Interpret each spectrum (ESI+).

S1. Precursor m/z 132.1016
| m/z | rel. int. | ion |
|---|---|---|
| 132.1022 | 7 | C6H14NO2+ (precursor) |
| 86.0963 | 100 | C5H12N+ |
| 72.0809 | 7 | C4H10N+ |
| 69.0697 | 11 | C5H9+ |
Tentatively Leucine, CC(C)CC(N)C(=O)O or a related isomer (C6H13NO2, [M+H]+). Likely class: Carboxylic acids and derivatives. (p = 0.55). Elutes at 1.9 min. Energy setting: 50.
Chance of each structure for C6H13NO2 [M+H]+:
  0.55 Leucine, CC(C)CC(N)C(=O)O
  0.09 Isoleucine, CCC(C)C(N)C(=O)O
  0.36 something else

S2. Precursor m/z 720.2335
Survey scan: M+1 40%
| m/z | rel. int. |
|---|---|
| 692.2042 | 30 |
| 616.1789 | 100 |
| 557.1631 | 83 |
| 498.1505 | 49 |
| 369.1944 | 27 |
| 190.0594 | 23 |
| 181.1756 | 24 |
Losses from the precursor: C2H4 to 692.2042. Ranked ion formulas (unconfirmed): C38H39N3NaO8S+ (score 0.22, explains 89%). Elutes at 1.9 min. Energy setting: 50.

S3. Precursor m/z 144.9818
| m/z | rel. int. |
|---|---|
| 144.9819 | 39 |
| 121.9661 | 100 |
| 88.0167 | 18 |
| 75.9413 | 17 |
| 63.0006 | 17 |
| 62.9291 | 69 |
Reads as inorganic or metal-containing ion. (p = 0.65). Elutes at 1.9 min. Energy setting: 50.

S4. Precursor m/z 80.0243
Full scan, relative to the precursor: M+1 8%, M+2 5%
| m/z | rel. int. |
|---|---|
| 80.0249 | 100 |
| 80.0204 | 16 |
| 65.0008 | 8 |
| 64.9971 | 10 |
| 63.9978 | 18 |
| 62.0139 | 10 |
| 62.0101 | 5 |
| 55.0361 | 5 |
Composition C2H7OS+; not identified further. The selected precursor is its M+1 isotope peak. Elutes at 1.9 min. Energy setting: 50.

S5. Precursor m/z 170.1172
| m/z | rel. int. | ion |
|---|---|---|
| 152.0592 | 100 |  |
| 125.0964 | 48 | C8H13O+ |
| 55.0542 | 68 | C4H7+ |
Composition C9H16NO2+; not identified further. A better scan would help confirm this. (p = 0.96) The spectrum may be mixed. Elutes at 2.0 min. Energy setting: 50.

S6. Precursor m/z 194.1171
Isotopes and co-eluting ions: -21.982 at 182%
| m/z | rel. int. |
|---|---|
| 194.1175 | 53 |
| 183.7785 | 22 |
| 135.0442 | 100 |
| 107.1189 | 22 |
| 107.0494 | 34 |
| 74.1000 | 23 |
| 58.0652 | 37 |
Losses from the precursor: C3H9N to 135.0442. Low-mass fragments fit 107.0494 C7H7O+, 58.0652 C3H8N+. Elutes at 2.0 min. Energy setting: 50.

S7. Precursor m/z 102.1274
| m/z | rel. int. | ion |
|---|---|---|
| 102.1275 | 100 | C6H16N+ (precursor) |
| 74.0965 | 15 | C4H12N+ |
| 66.9132 | 7 |  |
C6H16N+; most likely C6H15N as [M+H]+. No structure assigned. Likely class: Organonitrogen compounds. A better scan would help confirm this. (p = 0.78). Elutes at 2.0 min. Energy setting: 50.
Chance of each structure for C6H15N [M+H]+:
  0.38 Triethylamine, CCN(CC)CC
  0.14 hexylamine, CCCCCCN
  0.48 something else

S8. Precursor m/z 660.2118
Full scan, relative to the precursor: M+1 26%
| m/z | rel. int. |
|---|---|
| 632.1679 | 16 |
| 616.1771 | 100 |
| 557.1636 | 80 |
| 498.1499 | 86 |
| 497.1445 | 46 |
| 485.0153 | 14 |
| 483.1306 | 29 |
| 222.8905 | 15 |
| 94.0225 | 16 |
Ranked ion formulas (unconfirmed): C36H33F3N3O4S+ (score 0.43, explains 79%). Elutes at 2.0 min. Energy setting: 50.

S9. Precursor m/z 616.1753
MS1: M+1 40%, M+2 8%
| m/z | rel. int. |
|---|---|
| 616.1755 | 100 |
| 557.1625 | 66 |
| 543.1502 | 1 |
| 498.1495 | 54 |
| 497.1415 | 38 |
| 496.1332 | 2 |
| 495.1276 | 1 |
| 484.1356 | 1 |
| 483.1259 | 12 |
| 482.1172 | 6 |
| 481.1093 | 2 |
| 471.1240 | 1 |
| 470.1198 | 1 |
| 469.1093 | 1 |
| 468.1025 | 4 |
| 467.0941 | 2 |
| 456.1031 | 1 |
Ranked ion formulas (unconfirmed): C24H36NNaO14P+ (score 0.29, explains 100%). Elutes at 2.0 min. Energy setting: 50.

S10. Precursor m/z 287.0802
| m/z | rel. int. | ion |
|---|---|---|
| 187.1681 | 23 |  |
| 180.0807 | 81 |  |
| 177.0674 | 100 | C7H14O3P+ |
| 111.0209 | 26 | C2H8O3P+ |
Tentatively CCC1(COP(C)(=O)OC)COP(C)(=O)OC1 (C9H20O6P2, [M+H]+). (p = 0.53). Elutes at 2.0 min. Energy setting: 50.
Chance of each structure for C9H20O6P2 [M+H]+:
  0.53 CCC1(COP(C)(=O)OC)COP(C)(=O)OC1
  0.47 something else

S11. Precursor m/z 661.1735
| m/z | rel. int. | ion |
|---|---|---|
| 617.1823 | 58 | C28H34NaO14+ |
| 616.1770 | 34 | C28H33NaO14+• |
| 610.1465 | 14 |  |
| 558.1686 | 32 |  |
| 557.1638 | 49 |  |
| 544.1559 | 47 |  |
| 499.1477 | 32 |  |
| 498.1495 | 100 | C24H27NaO10+• |
| 497.1400 | 44 | C24H26NaO10+ |
| 485.1412 | 63 | C23H26NaO10+ |
| 484.1346 | 26 |  |
| 483.1227 | 29 |  |
| 482.1211 | 17 |  |
| 449.1340 | 15 |  |
| 200.8279 | 13 |  |
| 143.0700 | 13 | C7H11O3+ |
Ion formula probably C29H34NaO16+. A better scan would help confirm this. (p = 0.85) The spectrum may be mixed. Elutes at 2.0 min. Energy setting: 50.

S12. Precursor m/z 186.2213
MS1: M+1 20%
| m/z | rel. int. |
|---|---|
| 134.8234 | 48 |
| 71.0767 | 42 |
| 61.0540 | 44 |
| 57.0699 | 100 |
Composition C12H28N+; not identified further. Some main peaks are unassigned, so the spectrum may be mixed. Elutes at 2.0 min. Energy setting: 50.

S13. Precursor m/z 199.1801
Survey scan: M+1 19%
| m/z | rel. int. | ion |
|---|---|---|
| 143.9268 | 22 |  |
| 109.0628 | 29 |  |
| 74.0965 | 100 | C4H12N+ |
| 65.8962 | 27 |  |
Ion formula probably C11H23N2O+. (p = 0.61). Elutes at 2.0 min. Energy setting: 50.

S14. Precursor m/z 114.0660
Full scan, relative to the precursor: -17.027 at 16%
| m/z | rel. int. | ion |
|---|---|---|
| 114.0665 | 100 | C4H8N3O+ (precursor) |
| 86.0719 | 9 | C3H8N3+ |
| 68.0496 | 7 |  |
| 44.0494 | 98 | C2H6N+ |
| 40.9771 | 6 |  |
[M+H]+ of C4H7N3O, probably Creatinine, CN1CC(=O)NC1=N. (p = 0.85). Elutes at 2.0 min. Energy setting: 50.
Chance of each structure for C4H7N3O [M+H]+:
  0.85 Creatinine, CN1CC(=O)NC1=N
  0.15 something else

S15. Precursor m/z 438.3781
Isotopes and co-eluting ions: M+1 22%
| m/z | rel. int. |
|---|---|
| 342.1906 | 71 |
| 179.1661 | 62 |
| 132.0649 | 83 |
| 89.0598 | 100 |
Ion formula probably C23H52NO6+. A better scan would help confirm this. (p = 0.77). Elutes at 2.0 min. Energy setting: 50.

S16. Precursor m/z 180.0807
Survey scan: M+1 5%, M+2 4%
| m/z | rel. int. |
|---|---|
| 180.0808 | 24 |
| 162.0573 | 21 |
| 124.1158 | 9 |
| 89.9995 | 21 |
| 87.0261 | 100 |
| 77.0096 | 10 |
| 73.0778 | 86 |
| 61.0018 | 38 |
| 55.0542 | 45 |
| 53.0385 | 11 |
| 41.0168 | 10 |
Low-mass fragments fit 55.0542 C4H7+. Elutes at 2.0 min. Energy setting: 50.

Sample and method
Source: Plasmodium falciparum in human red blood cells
Instrument: Thermo Orbitrap Exploris 240
Strain: PfD7-GFP
Health: infected
Material: red blood cells
Treatment: vehicle (DMSO)
Time: 12 h
Sample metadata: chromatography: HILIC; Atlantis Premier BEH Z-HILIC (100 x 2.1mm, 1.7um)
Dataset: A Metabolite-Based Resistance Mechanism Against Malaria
